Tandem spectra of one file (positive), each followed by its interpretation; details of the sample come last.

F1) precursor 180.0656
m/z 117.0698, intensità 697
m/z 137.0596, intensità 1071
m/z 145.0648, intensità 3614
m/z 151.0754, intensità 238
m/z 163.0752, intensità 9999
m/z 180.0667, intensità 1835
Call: Mass differences fit HNCO to 137.0596. By mass alone: 117.0698 C9H9+. tR 4.6 min.

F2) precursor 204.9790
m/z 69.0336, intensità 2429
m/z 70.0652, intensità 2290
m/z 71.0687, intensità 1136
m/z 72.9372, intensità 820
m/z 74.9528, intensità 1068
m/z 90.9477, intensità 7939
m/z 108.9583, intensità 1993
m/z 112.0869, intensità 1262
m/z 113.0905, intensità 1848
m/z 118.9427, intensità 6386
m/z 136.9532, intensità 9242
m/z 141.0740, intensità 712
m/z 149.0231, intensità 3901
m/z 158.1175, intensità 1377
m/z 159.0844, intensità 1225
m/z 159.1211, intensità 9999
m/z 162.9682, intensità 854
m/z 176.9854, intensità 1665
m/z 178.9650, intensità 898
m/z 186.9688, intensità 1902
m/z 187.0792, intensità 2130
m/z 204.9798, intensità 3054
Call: Reads as iron adduct ion (FeC5H9O5+). tR 4.6 min.

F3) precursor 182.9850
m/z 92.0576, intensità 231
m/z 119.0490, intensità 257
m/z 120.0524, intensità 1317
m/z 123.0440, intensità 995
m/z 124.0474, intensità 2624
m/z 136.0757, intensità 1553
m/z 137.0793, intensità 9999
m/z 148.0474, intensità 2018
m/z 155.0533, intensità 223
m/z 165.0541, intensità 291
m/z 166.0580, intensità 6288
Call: No confident match or formula. tR 4.6 min.

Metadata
Sample origin: Homo sapiens
Extract: lyophilized
Treatment: vegan diet
Material: stool
Method: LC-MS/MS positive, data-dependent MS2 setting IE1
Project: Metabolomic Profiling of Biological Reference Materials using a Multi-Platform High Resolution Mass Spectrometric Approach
Tags: Metabolomics, Biofluid
Repository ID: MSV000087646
